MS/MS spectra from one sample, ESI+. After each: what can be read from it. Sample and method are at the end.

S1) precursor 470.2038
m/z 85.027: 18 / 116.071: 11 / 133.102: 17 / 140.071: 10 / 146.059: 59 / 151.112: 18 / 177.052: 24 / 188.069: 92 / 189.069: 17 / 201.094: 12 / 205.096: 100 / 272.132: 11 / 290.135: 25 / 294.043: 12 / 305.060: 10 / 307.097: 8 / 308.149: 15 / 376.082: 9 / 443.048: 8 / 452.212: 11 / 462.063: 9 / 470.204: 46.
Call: Neutral losses: C6H10O5 to 308.149. No formula scored well. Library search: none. Retention 1.3 min.

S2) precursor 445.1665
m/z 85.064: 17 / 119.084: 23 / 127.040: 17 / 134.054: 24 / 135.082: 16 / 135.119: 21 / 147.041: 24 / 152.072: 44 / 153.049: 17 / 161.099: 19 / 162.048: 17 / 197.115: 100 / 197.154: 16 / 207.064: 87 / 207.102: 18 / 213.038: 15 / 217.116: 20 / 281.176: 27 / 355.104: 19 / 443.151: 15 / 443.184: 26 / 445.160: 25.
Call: Best ion formula, uncertain: C20H29O11+. This scan alone may not settle the call. Retention 2.2 min.

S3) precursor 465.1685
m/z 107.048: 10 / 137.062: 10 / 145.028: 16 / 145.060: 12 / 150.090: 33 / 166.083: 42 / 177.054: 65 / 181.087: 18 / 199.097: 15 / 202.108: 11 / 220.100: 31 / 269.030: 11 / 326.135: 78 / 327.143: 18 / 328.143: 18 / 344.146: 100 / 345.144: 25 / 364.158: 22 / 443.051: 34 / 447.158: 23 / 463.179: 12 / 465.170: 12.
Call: Formula candidates: C22H29N2O7S+ 0.20; C24H26N4O4P+ 0.09. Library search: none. Retention 1.7 min.

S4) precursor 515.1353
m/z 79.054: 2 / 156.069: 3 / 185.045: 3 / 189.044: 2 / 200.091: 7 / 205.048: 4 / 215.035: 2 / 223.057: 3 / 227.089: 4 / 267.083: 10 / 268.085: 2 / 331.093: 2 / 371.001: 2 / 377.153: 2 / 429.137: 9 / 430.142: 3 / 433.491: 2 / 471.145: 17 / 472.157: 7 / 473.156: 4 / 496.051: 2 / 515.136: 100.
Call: Fragments with one fitting formula: 79.054 C6H7+. No formula scored well. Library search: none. Retention 1.1 min.

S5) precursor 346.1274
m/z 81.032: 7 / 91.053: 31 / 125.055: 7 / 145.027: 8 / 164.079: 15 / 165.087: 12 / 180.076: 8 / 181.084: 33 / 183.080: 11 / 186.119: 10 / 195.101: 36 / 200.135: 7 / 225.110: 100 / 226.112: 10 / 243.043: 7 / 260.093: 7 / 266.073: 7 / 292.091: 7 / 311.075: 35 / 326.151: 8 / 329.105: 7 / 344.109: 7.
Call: Best ion formula, uncertain: C18H20NO6+. This scan alone may not settle the call. Estimated probability 0.80. Retention 1.6 min.
Peak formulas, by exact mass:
- 81.032 C5H5O+
- 91.053 C7H7+
- 145.027 C9H5O2+
- 181.084 C10H13O3+ (C8H7NO3 lost)
- 183.080 C13H11O+ (C5H9NO5 lost)
- 195.101 C11H15O3+ (C7H5NO3 lost)
- 225.110 C12H17O4+ (C6H3NO2 lost)

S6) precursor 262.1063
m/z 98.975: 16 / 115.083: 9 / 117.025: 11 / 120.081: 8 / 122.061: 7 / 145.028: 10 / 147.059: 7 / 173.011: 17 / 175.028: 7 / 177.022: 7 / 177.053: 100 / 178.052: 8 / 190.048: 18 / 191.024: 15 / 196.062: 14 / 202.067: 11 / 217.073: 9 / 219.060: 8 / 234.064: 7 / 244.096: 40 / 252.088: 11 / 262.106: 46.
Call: Best ion formula, uncertain: C14H16NO4+. Estimated probability 0.69. Retention 1.8 min.
Peak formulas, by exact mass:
- 120.081 C8H10N+ (C6H6O4 lost)
- 145.028 C9H5O2+ (C5H11NO2 lost)
- 177.053 C10H9O3+ (C4H7NO lost)
- 190.048 C10H8NO3+ (C4H8O lost)
- 244.096 C14H14NO3+ (H2O lost)
- 262.106 C14H16NO4+ precursor

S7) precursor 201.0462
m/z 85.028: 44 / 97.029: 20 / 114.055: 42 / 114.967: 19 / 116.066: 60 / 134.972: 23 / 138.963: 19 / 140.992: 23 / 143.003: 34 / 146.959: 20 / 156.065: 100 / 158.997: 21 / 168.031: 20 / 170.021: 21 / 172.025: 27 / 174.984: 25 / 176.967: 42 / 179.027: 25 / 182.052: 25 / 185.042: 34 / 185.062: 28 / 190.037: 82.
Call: Neutral losses: C3H6 to 158.997. No formula scored well. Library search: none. Retention 0.8 min.

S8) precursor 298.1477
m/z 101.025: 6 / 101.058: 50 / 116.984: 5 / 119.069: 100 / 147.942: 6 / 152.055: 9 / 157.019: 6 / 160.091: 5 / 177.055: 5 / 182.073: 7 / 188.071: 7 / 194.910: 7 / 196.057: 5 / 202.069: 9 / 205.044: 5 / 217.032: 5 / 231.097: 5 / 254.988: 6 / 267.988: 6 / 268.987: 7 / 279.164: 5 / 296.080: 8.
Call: Fragments with one fitting formula: 119.069 C5H11O3+. Formula candidates: C15H24NO3S+ 0.31. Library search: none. Retention 1.0 min.

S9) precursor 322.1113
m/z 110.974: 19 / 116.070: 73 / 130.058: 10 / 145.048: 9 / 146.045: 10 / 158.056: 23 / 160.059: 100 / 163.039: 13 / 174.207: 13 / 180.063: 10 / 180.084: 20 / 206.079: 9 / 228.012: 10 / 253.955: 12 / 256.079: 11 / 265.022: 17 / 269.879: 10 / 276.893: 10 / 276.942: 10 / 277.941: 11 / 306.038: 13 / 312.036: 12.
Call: Neutral losses: C6H10O5 to 160.059. Fragments with one fitting formula: 116.070 C5H10NO2+. No formula scored well. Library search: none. Retention 0.9 min.

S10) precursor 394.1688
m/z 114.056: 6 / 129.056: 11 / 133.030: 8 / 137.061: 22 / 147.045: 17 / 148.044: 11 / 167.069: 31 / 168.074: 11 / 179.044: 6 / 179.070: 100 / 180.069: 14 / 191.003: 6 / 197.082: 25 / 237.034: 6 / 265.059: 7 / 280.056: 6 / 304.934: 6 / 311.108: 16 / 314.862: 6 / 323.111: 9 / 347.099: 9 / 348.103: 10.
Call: Best ion formula, uncertain: C16H28NO10+. Estimated probability 0.86. Retention 0.9 min.
Peak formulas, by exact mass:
- 167.069 C9H11O3+
- 179.070 C10H11O3+
- 191.003 C2H7O10+
- 311.108 C15H19O7+ (CH9NO3 lost)
- 323.111 C16H19O7+ (H9NO3 lost)

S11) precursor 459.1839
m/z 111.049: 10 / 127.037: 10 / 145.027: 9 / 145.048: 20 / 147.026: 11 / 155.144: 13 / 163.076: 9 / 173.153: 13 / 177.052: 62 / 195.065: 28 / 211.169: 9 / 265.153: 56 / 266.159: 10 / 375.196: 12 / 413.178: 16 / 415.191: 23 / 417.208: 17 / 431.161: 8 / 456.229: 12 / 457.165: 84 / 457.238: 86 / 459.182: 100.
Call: Best ion formula, uncertain: C18H31N6O4S2+. This ion alone may not settle the call. Estimated probability 0.76. Retention 2.1 min.
Peak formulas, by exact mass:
- 163.076 C7H15O2S+
- 173.153 C10H21O2+
- 211.169 C13H23O2+
- 265.153 C14H21N2O3+ (C4H10N4OS2 lost)
- 413.178 C17H29N6O2S2+ (CH2O2 lost)
- 415.191 C17H31N6O2S2+ (CO2 lost)
- 459.182 C18H31N6O4S2+ precursor

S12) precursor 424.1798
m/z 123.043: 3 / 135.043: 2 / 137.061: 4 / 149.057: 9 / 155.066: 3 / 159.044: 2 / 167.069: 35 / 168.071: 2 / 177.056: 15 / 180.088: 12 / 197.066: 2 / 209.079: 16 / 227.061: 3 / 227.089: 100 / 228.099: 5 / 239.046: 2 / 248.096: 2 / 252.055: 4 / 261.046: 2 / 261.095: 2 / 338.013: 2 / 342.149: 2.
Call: [M+NH4]+ of C17H26O11; a weak lead is COc1cc(C(O)C(CO)OC2OC(CO)C(O)C(O)C2O)cc(OC)c1O or something close to it. Estimated probability 0.50. Retention 0.5 min.
Peak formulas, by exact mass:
- 167.069 C9H11O3+
- 209.079 C11H13O4+
- 227.089 C11H15O5+ (C6H15NO6 lost)
- 228.099 C14H14NO2+ (C3H16O9 lost)
Chance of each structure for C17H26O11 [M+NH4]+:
- 0.15 COc1cc(C(O)C(O)CO)cc(OC)c1OC1OC(CO)C(O)C(O)C1O
- 0.13 COc1cc(C(O)C(CO)OC2OC(CO)C(O)C(O)C2O)cc(OC)c1O
- 0.12 COc1cc(C(OC2OC(CO)C(O)C(O)C2O)C(O)CO)cc(OC)c1O
- 0.03 COc1cc(C(O)C(O)COC2OC(CO)C(O)C(O)C2O)cc(OC)c1O
- 0.57 none of these

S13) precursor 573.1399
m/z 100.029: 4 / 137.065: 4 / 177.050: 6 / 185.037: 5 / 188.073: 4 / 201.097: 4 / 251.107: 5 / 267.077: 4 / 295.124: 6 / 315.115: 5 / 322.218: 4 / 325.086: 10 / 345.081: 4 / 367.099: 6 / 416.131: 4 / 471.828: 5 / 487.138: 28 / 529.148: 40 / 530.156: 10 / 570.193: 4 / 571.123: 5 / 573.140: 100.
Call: Neutral losses: CO2 to 529.148, C3H2O3 to 487.138. No formula scored well. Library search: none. Retention 1.2 min.

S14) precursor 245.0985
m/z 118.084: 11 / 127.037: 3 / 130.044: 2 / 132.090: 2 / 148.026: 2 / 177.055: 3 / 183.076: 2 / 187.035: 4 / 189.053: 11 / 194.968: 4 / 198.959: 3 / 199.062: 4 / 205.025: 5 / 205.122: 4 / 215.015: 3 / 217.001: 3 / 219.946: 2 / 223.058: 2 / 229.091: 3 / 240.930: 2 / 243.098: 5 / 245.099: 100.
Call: No formula scored well. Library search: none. Retention 0.8 min.

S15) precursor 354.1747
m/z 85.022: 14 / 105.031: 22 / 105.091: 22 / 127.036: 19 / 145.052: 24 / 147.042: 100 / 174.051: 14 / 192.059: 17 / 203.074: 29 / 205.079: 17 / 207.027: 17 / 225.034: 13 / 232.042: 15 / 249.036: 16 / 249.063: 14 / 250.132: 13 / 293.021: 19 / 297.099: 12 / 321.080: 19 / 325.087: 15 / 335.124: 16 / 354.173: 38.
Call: Fragments with one fitting formula: 105.091 C5H13O2+. No formula scored well. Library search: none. Retention 1.4 min.

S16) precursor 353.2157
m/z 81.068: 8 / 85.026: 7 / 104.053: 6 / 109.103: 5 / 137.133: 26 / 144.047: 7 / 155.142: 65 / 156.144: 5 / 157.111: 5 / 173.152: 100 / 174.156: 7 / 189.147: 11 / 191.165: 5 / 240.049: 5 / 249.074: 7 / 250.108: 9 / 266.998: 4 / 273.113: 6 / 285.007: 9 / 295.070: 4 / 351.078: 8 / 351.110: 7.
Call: Best ion formula, uncertain: C16H33O8+. Estimated probability 0.61. Retention 1.8 min.
Peak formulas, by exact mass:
- 81.068 C6H9+
- 155.142 C10H19O+ (C6H14O7 lost)
- 173.152 C10H21O2+ (C6H12O6 lost)
- 189.147 C10H21O3+ (C6H12O5 lost)

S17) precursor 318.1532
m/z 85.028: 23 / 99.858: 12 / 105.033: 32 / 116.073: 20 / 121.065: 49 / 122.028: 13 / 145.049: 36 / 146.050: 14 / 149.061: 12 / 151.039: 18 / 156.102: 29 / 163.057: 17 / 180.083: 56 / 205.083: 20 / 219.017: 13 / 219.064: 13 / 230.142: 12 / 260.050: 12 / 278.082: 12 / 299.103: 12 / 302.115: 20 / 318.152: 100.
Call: Best ion formula, uncertain: C14H24NO7+. Retention 1.2 min.

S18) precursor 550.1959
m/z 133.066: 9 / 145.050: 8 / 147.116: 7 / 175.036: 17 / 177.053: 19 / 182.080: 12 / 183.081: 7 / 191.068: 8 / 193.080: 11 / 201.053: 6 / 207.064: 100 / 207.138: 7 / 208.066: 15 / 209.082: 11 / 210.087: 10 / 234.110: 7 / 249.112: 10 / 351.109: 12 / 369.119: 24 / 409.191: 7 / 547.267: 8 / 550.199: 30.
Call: Fragments with one fitting formula: 147.116 C11H15+. No formula scored well. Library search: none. Retention 2.2 min.

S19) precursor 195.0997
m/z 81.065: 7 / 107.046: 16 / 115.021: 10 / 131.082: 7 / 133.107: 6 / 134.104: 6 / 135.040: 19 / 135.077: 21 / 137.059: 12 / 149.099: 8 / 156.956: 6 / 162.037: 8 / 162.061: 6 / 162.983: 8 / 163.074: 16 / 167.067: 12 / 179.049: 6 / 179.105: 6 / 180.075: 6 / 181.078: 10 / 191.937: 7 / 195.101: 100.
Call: Neutral losses: C2H4 to 167.067, C2H4O2 to 135.077, CH2O2 + H2O to 131.082. No formula scored well. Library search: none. Retention 2.1 min.

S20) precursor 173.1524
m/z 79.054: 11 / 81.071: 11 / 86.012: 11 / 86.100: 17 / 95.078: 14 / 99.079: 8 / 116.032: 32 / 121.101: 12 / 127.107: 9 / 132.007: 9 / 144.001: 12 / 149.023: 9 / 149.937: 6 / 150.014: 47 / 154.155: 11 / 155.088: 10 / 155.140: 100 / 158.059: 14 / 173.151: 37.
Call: Neutral losses: H2O to 155.140. No formula scored well. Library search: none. Retention 1.8 min.

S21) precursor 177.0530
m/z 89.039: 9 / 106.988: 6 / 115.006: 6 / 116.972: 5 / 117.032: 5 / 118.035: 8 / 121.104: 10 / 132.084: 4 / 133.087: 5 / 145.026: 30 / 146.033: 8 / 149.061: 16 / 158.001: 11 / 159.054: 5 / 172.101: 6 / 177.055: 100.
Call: Ion formula C10H9O3+; adduct and structure open. This scan alone may not settle the call. Retention 2.4 min.

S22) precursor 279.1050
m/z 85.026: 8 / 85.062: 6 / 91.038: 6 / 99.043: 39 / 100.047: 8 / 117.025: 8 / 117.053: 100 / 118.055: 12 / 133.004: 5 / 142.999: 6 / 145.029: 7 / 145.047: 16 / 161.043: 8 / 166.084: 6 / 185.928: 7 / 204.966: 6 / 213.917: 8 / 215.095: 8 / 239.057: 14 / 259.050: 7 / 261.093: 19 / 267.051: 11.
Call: C11H19O8+; most likely C11H18O8 as [M+H]+. No structure assigned. This scan alone may not settle the call. Estimated probability 0.77. Retention 0.7 min.
Peak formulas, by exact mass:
- 85.026 C4H5O2+ (C7H14O6 lost)
- 91.038 C3H7O3+ (C8H12O5 lost)
- 99.043 C5H7O2+ (C6H12O6 lost)
- 117.053 C5H9O3+ (C6H10O5 lost)
- 145.047 C6H9O4+ (C5H10O4 lost)
- 161.043 C6H9O5+ (C5H10O3 lost)
- 261.093 C11H17O7+ (H2O lost)

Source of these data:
Species: Citrus sinensis
MS platform: maXis 4G
Preparation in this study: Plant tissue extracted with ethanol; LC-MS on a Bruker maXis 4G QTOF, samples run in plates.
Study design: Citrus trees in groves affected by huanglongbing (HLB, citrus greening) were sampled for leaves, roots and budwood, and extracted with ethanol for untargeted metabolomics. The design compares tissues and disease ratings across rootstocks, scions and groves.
This injection: health: Unclassified; strain: Parson Brown; genotype: rootstock: Sour Orange; hlb disease rating: 2; material: Roots
Project: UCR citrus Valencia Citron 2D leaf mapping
